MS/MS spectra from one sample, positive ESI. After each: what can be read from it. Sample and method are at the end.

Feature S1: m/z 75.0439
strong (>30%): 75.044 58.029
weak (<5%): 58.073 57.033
C3H7O2+; most likely C3H6O2 as [M+H]+. No structure assigned. Observed at 811 s.

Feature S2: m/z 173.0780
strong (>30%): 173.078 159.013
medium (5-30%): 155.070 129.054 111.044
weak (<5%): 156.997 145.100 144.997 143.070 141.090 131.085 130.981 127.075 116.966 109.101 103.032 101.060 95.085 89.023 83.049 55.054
Best ion formula, uncertain: C6H14NaO4+. This spectrum alone may not be enough to confirm it. Observed at 807 s.

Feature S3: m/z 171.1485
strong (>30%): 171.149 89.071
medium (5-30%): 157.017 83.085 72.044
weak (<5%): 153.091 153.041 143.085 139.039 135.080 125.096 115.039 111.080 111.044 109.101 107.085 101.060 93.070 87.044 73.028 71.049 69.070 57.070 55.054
Tentatively 3-Cyclohexyl-1,1-dimethylurea, CN(C)C(=O)NC1CCCCC1 or a related isomer (C9H18N2O, [M+H]+). (p = 0.57). Observed at 803 s.
Candidates for C9H18N2O [M+H]+, with the chance of each: 3-Cyclohexyl-1,1-dimethylurea, CN(C)C(=O)NC1CCCCC1 0.29; not listed 0.71
Assigned peaks: 57.070 C4H9+; 72.044 C3H6NO+ (loss of C6H13N); 83.085 C6H11+ (loss of C3H8N2O); 89.071 C3H9N2O+ (loss of C6H10); 93.070 C7H9+ (loss of C2H10N2O); 107.085 C8H11+ (loss of CH8N2O); 111.080 C7H11O+ (loss of C2H8N2); 125.096 C8H13O+ (loss of CH6N2); 171.149 C9H19N2O+ precursor

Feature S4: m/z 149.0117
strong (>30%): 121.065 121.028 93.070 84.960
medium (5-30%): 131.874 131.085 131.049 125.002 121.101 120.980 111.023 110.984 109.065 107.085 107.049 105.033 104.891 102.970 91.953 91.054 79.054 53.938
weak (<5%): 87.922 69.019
No formula scored well. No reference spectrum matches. Observed at 818 s.

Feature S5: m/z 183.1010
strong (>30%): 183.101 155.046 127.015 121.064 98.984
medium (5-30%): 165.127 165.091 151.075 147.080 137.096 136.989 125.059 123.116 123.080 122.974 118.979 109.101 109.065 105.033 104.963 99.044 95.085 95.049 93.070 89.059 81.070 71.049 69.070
C10H15O3+; most likely C10H14O3 as [M+H]+. No structure assigned. Observed at 816 s.

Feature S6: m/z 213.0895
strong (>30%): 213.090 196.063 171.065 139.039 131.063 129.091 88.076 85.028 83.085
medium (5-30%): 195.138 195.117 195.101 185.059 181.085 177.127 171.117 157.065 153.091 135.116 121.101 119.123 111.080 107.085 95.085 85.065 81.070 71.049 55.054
Neutral losses: NH3 to 196.063, C2H4 to 185.059. Fragments with one fitting formula: 135.116 C10H15+, 121.101 C9H13+, 111.080 C7H11O+, 107.085 C8H11+, 95.085 C7H11+, 88.076 C4H10NO+, 85.065 C5H9O+, 85.028 C4H5O2+, 83.085 C6H11+, 81.070 C6H9+, 71.049 C4H7O+, 55.054 C4H7+. No formula scored well. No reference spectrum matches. Observed at 804 s.

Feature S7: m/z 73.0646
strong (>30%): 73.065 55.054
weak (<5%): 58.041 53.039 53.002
C4H9O+; most likely C4H8O as [M+H]+. No structure assigned. (p = 0.95). Observed at 813 s.
Candidates for C4H8O [M+H]+, with the chance of each: Butanone, CCC(C)=O 0.47; 2-methylpropanal, CC(C)C=O 0.11; not listed 0.42
Assigned peaks: 55.054 C4H7+ (loss of H2O); 73.065 C4H9O+ precursor

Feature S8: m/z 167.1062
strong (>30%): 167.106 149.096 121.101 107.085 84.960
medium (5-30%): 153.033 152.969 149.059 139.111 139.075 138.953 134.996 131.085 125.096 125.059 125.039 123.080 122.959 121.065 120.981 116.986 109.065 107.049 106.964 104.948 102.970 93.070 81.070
The ion is C10H15O2+. (p = 1.00). Observed at 813 s.
Assigned peaks: 81.070 C6H9+ (loss of C4H6O2); 93.070 C7H9+ (loss of C3H6O2); 107.049 C7H7O+ (loss of C3H8O); 107.085 C8H11+ (loss of C2H4O2); 109.065 C7H9O+ (loss of C3H6O); 121.065 C8H9O+ (loss of C2H6O); 121.101 C9H13+ (loss of CH2O2); 123.080 C8H11O+ (loss of C2H4O); 125.059 C7H9O2+ (loss of C3H6); 125.096 C8H13O+ (loss of C2H2O); 131.085 C10H11+ (loss of 2 H2O); 139.075 C8H11O2+ (loss of C2H4); 139.111 C9H15O+ (loss of CO); 149.096 C10H13O+ (loss of H2O); 167.106 C10H15O2+ precursor

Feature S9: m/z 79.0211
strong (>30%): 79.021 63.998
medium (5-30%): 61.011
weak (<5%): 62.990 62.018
Dimethyl sulfoxide, C[S+](C)[O-]; C2H6OS, [M+H]+. No standard was run. (p = 0.90). Observed at 812 s.
Candidates for C2H6OS [M+H]+, with the chance of each: Dimethyl sulfoxide, C[S+](C)[O-] 0.90; not listed 0.10
Assigned peaks: 61.011 C2H5S+ (loss of H2O); 79.021 C2H7OS+ precursor

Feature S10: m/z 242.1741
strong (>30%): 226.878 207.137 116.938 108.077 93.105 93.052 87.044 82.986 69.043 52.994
Best ion formula, uncertain: C13H24NO3+. A better scan would help confirm this. Observed at 807 s.

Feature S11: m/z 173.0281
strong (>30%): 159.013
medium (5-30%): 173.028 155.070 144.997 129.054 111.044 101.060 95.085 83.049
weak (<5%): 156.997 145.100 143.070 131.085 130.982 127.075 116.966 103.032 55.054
Fragments with one fitting formula: 111.044 C6H7O2+, 101.060 C5H9O2+, 83.049 C5H7O+. No formula scored well. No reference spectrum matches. Observed at 807 s.

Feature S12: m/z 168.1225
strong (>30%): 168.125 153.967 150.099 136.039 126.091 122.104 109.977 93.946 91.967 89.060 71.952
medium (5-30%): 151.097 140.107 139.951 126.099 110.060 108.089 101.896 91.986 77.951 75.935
Best ion formula, uncertain: C6H18NO4+. This ion alone may not settle the call. Observed at 806 s.

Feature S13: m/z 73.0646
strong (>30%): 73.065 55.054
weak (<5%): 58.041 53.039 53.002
C4H9O+; most likely C4H8O as [M+H]+. No structure assigned. (p = 0.95). Observed at 802 s.
Candidates for C4H8O [M+H]+, with the chance of each: Butanone, CCC(C)=O 0.47; 2-methylpropanal, CC(C)C=O 0.11; not listed 0.42
Assigned peaks: 55.054 C4H7+ (loss of H2O); 73.065 C4H9O+ precursor

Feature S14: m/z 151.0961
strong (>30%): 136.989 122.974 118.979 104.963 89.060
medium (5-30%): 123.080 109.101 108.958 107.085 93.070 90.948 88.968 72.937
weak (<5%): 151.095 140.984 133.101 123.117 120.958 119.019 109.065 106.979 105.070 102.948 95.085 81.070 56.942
C6H15O4+; most likely C6H14O4 as [M+H]+. No structure assigned. Much of the strong signal is not assigned to this ion. Observed at 808 s.

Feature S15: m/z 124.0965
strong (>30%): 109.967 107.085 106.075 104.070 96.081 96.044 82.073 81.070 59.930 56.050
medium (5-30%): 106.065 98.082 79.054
No formula scored well. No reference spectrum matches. Observed at 807 s.

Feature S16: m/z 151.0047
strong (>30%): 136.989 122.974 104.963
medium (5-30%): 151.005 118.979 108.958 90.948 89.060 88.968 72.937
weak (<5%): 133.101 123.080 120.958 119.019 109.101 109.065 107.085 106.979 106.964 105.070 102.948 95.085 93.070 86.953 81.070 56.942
Likely inorganic or metal-containing ion. (p = 0.80). Observed at 803 s.

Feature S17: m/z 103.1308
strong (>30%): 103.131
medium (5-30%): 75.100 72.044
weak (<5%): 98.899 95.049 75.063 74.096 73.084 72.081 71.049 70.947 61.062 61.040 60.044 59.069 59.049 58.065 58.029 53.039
Best ion formula, uncertain: C6H16N+. The selected precursor is its M+1 isotope peak. Observed at 804 s.

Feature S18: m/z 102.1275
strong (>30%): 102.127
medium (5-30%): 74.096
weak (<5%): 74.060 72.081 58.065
[M+H]+ of C6H15N, probably Triethylamine, CCN(CC)CC. (p = 0.77). Observed at 810 s.
Candidates for C6H15N [M+H]+, with the chance of each: Triethylamine, CCN(CC)CC 0.77; not listed 0.23
Assigned peaks: 58.065 C3H8N+ (loss of C3H8); 72.081 C4H10N+ (loss of C2H6); 74.096 C4H12N+ (loss of C2H4); 102.127 C6H16N+ precursor

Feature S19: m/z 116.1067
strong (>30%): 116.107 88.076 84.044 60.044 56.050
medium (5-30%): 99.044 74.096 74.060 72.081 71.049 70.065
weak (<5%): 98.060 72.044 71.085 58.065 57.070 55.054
The ion is C6H14NO+. (p = 1.00). Observed at 817 s.
Assigned peaks: 56.050 C3H6N+ (loss of C3H8O); 57.070 C4H9+ (loss of C2H5NO); 60.044 C2H6NO+ (loss of C4H8); 70.065 C4H8N+ (loss of C2H6O); 71.049 C4H7O+ (loss of C2H7N); 72.081 C4H10N+ (loss of C2H4O); 74.060 C3H8NO+ (loss of C3H6); 74.096 C4H12N+ (loss of C2H2O); 88.076 C4H10NO+ (loss of C2H4); 116.107 C6H14NO+ precursor

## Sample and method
MS platform: Q Exactive HF
Method: LC-HRMS Q Exactive HF, positive mode
Setting: river, Luxembourg monitoring
Extract: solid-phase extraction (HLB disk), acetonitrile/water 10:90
Material: river surface water
Data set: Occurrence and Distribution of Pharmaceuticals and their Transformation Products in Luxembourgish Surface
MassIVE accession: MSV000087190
